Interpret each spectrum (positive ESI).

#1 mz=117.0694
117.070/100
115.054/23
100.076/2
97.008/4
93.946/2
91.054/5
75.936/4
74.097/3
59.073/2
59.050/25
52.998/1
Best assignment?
Ion formula C9H9+; adduct and structure open. A better scan would help confirm this. tR 4.4 min.

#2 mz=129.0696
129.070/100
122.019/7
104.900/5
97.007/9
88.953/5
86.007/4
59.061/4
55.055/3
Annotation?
Ion formula C10H9+; adduct and structure open. Another ion of the same compound would help confirm this. tR 4.4 min.

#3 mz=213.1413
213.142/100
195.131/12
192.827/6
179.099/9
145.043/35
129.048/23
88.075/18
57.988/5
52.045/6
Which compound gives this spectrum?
Precursor loses H2O to 195.131. tR 3.6 min.

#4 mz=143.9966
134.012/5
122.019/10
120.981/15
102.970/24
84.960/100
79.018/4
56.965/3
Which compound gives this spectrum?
Likely inorganic or metal-containing ion. (p = 0.80). tR 3.5 min.

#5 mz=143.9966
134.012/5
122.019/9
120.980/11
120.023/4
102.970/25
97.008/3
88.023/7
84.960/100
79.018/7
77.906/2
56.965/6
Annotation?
Likely inorganic or metal-containing ion. (p = 0.80). tR 3.9 min.

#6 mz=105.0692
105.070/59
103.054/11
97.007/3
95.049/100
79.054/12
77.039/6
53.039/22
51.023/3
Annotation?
Ion formula C8H9+; adduct and structure open. tR 4.4 min.

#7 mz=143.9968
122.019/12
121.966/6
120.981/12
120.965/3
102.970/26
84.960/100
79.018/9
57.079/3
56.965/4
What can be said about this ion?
Likely inorganic or metal-containing ion. (p = 0.80). tR 4.6 min.

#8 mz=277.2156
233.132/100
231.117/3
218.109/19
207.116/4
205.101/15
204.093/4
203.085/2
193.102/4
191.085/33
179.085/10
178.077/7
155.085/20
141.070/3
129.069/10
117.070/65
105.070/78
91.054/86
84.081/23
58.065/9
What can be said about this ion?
No annotation. tR 4.4 min.

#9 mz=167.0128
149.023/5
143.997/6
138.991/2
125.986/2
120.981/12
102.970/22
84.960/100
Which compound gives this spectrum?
Likely inorganic or metal-containing ion. (p = 0.80). tR 4.3 min.

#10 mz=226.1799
226.180/70 [precursor]
181.159/7 [C12H21O+ (CH3NO lost)]
180.174/54 [C12H22N+ (CH2O2 lost)]
163.148/34 [C12H19+ (CH5NO2 lost)]
149.940/6
145.102/6 [C11H13+ (C2H11NO2 lost)]
135.116/6 [C10H15+ (C3H9NO2 lost)]
124.112/9 [C8H14N+]
121.101/13 [C9H13+]
120.112/6
107.085/18 [C8H11+]
97.101/17 [C7H13+]
95.086/21 [C7H11+]
93.070/11 [C7H9+]
90.977/100
83.086/27 [C6H11+]
81.070/34 [C6H9+]
72.077/5
69.070/7 [C5H9+]
67.054/8 [C5H7+]
57.070/7 [C4H9+]
55.055/7 [C4H7+]
54.925/5
Which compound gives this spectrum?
Ion formula probably C13H24NO2+. (p = 0.88). tR 4.4 min.

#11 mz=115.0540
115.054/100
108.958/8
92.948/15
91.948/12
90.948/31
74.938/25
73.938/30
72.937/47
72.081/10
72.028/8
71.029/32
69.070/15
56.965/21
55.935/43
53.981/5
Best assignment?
Likely inorganic or metal-containing ion. (p = 0.80). tR 4.4 min.

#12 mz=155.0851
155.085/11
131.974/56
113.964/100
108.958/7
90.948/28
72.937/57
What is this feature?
Ion formula probably C12H11+. Possibly formed in the source. Much of the strong signal is not assigned to this ion. tR 4.4 min.

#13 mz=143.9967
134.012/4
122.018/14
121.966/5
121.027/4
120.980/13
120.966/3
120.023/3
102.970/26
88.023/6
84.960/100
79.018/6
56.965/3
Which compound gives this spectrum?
Likely inorganic or metal-containing ion. (p = 0.80). tR 4.2 min.

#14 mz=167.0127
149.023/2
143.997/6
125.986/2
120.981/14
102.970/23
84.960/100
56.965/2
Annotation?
Likely inorganic or metal-containing ion. (p = 0.80). tR 3.9 min.

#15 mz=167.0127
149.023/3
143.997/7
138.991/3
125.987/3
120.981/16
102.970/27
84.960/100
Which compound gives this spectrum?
Likely inorganic or metal-containing ion. (p = 0.80). tR 3.5 min.

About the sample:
MS platform: Q Exactive
Run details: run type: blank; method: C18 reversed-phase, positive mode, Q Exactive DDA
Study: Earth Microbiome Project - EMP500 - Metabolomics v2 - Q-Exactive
